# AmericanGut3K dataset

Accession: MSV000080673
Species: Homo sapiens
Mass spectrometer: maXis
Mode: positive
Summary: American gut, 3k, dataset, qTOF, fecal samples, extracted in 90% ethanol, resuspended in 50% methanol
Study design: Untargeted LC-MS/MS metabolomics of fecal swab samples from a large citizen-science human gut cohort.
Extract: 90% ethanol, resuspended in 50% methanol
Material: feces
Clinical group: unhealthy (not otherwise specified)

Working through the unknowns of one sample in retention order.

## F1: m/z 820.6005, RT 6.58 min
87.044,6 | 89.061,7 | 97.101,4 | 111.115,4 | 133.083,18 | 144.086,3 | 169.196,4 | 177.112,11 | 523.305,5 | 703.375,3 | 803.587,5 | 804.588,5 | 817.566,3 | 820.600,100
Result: Ion formula probably C40H86NO15+.

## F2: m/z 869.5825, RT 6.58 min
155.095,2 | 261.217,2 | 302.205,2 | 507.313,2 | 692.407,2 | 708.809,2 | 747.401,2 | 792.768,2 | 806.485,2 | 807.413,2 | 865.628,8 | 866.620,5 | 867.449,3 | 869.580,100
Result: Ion formula probably C42H86NaO16+. This ion alone may not settle the call.

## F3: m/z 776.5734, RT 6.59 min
85.100,3 (C6H13+) | 89.059,17 (C4H9O2+) | 97.103,3 | 131.068,3 | 133.085,29 (C6H13O3+) | 134.090,4 | 177.108,10 | 221.132,3 (C17H17+) | 257.249,3 | 759.562,3 | 760.562,7 | 773.527,3 | 774.476,3 | 776.573,100 (C38H82NO14+ (precursor))
Result: Likely CCCCCCCCCCCCOCCOCCOCCOCCOCCOCCOCCOCCOCCOCCOCCOCCOCCO or a close isomer (C38H78O14, [M+NH4]+). (p = 0.71).
Structure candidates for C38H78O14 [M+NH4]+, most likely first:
  CCCCCCCCCCCCOCCOCCOCCOCCOCCOCCOCCOCCOCCOCCOCCOCCOCCO (71%)
  not listed (29%)

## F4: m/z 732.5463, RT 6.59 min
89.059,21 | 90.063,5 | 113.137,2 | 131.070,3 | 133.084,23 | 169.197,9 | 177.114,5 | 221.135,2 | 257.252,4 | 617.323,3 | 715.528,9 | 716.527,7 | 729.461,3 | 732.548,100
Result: Ion formula probably C36H78NO13+.

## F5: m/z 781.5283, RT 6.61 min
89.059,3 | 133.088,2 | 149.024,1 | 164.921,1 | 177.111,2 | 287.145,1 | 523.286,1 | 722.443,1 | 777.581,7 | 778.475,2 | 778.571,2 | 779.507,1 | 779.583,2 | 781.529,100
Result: Ion formula probably C38H78NaO14+. This ion alone may not settle the call.

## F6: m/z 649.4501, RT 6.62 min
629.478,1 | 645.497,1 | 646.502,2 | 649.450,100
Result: Ion formula probably C32H66NaO11+. This ion alone may not settle the call.

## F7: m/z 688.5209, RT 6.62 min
85.102,6 (C6H13+) | 89.059,19 (C4H9O2+) | 103.038,2 (C4H7O3+) | 113.133,2 (C8H17+) | 133.087,20 | 169.194,2 (C12H25+) | 177.111,15 | 257.246,3 (C16H33O2+) | 552.541,3 | 671.488,16 | 672.504,5 | 673.501,3 | 685.423,4 | 688.522,100 (C34H74NO12+ (precursor))
Result: C34H74NO12+; most likely C34H70O12 as [M+NH4]+. No structure assigned. Likely class: Organooxygen compounds. (p = 0.85).
Structure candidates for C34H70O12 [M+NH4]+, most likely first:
  CCCCCCCCCCCCOCCOCCOCCOCCOCCOCCOCCOCCOCCOCCOCCO (48%)
  not listed (52%)

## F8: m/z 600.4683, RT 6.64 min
85.100,4 | 89.059,27 (C4H9O2+) | 117.090,3 (C6H13O2+) | 133.085,22 (C6H13O3+) | 155.097,2 | 169.195,8 (C12H25+) | 177.109,9 | 221.140,5 (C13H19NO2+•) | 257.242,3 | 301.283,3 | 327.199,3 (C14H31O8+) | 583.441,40 (C30H63O10+ loss of NH3) | 584.451,16 | 600.469,100 (C30H66NO10+ (precursor))
Result: Likely Polidocanol, CCCCCCCCCCCCOCCOCCOCCOCCOCCOCCOCCOCCOCCO or a close isomer (C30H62O10, [M+NH4]+). (p = 0.77).
Structure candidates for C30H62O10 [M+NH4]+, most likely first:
  Polidocanol, CCCCCCCCCCCCOCCOCCOCCOCCOCCOCCOCCOCCOCCO (77%)
  not listed (23%)

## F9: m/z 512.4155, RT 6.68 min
85.099,7 | 89.060,50 (C4H9O2+) | 133.085,43 (C6H13O3+) | 142.025,6 | 161.131,5 (C12H17+) | 177.112,25 | 213.224,8 | 257.244,8 | 301.274,13 | 327.204,20 | 495.389,98 (C26H55O8+ loss of NH3) | 496.392,30 | 497.393,8 | 512.418,100 (C26H58NO8+ (precursor))
Result: C26H58NO8+; most likely C26H54O8 as [M+NH4]+. No structure assigned. A better scan would help confirm this. (p = 0.70).
Structure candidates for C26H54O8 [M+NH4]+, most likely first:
  Dodecylheptaglycol, CCCCCCCCCCCCOCCOCCOCCOCCOCCOCCOCCO (24%)
  not listed (76%)

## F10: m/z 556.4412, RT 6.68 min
89.059,17 (C4H9O2+) | 117.090,6 | 133.085,17 (C6H13O3+) | 134.088,6 | 161.130,7 | 169.188,5 | 177.112,16 | 178.112,6 | 257.253,6 | 301.274,6 (C18H37O3+) | 493.298,6 | 539.417,54 (C28H59O9+ loss of NH3) | 540.416,19 | 556.442,100 (C28H62NO9+ (precursor))
Result: C28H62NO9+; most likely C28H58O9 as [M+NH4]+. No structure assigned. (p = 0.89).
Structure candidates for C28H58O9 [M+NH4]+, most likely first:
  Octaethylene glycol monododecyl ether, CCCCCCCCCCCCOCCOCCOCCOCCOCCOCCOCCOCCO (47%)
  not listed (53%)

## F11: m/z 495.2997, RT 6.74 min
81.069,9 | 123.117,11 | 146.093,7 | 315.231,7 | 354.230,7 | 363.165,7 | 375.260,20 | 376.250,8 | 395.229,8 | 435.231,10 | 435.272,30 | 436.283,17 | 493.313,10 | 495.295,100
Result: Low-mass fragments fit 123.117 C9H15+, 81.069 C6H9+. No formula scored well. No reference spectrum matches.

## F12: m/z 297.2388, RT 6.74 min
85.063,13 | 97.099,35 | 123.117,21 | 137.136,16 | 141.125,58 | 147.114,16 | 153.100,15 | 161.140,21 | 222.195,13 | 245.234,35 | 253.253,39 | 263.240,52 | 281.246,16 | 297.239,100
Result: Low-mass fragments fit 161.140 C6H17N4O+. No formula scored well. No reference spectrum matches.

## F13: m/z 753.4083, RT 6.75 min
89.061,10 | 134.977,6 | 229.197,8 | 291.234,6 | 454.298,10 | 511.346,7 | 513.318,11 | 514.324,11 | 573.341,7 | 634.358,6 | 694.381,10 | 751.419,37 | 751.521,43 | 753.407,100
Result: Losses from the precursor: C6H12O6 to 573.341. No formula scored well. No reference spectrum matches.

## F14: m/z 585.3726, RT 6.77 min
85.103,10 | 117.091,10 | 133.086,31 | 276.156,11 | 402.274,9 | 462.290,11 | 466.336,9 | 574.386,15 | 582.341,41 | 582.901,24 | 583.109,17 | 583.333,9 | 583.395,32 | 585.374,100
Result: Low-mass fragments fit 133.086 C6H13O3+, 117.091 C6H13O2+. Possible markers: 133.086 (polyethylene glycol unit). No formula scored well. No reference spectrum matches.

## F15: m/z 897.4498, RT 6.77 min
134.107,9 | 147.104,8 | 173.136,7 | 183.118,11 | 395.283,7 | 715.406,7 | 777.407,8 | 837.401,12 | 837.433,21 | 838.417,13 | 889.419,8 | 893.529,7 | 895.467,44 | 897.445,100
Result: Ion formula probably C43H70NaO18+. A better scan would help confirm this.

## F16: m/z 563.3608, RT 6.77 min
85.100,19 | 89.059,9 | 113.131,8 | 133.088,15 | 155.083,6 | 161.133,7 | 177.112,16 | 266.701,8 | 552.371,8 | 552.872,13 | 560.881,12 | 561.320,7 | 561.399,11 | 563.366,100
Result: Low-mass fragments fit 161.133 C12H17+, 89.059 C4H9O2+, 85.100 C6H13+. Possible markers: 89.059 (polyethylene glycol unit). No formula scored well. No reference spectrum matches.

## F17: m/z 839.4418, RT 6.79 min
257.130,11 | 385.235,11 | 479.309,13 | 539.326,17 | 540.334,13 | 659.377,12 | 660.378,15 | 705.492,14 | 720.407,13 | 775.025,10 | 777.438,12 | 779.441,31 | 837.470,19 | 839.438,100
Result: Ion formula probably C41H68NaO16+. A better scan would help confirm this.

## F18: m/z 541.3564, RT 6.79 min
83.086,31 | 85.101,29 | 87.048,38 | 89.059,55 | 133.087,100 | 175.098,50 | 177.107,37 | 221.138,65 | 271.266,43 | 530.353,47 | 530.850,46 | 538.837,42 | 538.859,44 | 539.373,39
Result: Low-mass fragments fit 89.059 C4H9O2+, 85.101 C6H13+, 83.086 C6H11+. Possible markers: 89.059 (polyethylene glycol unit). No formula scored well. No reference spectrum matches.

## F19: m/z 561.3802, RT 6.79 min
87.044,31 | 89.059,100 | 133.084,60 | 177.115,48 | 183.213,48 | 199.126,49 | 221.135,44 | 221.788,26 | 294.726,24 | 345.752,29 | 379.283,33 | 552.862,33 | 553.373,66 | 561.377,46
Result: Low-mass fragments fit 89.059 C4H9O2+, 87.044 C4H7O2+. Possible markers: 89.059 (polyethylene glycol unit). No formula scored well. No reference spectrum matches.

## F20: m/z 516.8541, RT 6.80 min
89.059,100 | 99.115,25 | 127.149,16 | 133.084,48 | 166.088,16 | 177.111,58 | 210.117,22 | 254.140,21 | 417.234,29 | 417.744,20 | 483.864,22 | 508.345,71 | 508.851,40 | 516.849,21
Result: Low-mass fragments fit 127.149 C9H19+, 89.059 C4H9O2+. Possible markers: 89.059 (polyethylene glycol unit). No formula scored well. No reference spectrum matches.

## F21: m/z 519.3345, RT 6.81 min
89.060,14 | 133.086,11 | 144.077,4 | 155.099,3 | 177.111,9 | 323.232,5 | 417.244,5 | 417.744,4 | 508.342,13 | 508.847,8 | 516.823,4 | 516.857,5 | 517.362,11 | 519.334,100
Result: Low-mass fragments fit 89.060 C4H9O2+. Possible markers: 89.060 (polyethylene glycol unit). No formula scored well. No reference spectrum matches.

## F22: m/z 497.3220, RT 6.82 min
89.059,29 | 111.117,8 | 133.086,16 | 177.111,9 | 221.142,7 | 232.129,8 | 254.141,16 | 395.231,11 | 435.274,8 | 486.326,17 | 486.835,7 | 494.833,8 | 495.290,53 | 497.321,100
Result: Low-mass fragments fit 111.117 C8H15+, 89.059 C4H9O2+. Possible markers: 89.059 (polyethylene glycol unit). No formula scored well. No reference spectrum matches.

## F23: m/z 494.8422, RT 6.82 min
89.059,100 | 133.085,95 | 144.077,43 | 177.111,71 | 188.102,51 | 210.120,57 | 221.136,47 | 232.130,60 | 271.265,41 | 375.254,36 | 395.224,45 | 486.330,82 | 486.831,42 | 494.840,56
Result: Low-mass fragments fit 89.059 C4H9O2+. Possible markers: 89.059 (polyethylene glycol unit). No formula scored well. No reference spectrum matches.

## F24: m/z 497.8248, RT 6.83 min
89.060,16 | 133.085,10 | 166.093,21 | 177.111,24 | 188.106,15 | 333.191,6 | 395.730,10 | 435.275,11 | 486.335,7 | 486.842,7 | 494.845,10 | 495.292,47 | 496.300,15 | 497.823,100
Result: Low-mass fragments fit 89.060 C4H9O2+. Possible markers: 89.060 (polyethylene glycol unit). No formula scored well. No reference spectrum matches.

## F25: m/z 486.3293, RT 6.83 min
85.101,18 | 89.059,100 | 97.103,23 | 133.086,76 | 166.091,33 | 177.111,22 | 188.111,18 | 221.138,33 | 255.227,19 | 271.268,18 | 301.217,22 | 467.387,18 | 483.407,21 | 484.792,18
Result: Ion formula probably C30H45O5+. The selected precursor is its M+1 isotope peak.

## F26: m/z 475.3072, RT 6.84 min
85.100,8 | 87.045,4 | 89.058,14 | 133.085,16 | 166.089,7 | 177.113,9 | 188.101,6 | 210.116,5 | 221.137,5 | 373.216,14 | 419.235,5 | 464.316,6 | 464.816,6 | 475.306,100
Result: Low-mass fragments fit 87.045 C4H7O2+. No formula scored well. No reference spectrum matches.

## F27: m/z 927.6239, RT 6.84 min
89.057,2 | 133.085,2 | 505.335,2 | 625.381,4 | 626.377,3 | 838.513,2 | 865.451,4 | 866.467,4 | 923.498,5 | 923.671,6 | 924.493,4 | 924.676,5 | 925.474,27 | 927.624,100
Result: No formula scored well. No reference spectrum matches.

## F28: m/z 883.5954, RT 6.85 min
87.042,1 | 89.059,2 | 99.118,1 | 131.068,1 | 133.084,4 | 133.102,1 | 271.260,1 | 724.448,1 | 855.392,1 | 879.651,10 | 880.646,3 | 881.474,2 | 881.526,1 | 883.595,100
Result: Ion formula probably C43H88NaO16+. This ion alone may not settle the call.

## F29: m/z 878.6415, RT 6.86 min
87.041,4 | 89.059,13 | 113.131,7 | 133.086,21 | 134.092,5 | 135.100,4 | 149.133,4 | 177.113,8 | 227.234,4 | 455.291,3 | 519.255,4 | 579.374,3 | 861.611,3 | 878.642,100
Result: Ion formula probably C43H92NO16+. A better scan would help confirm this.
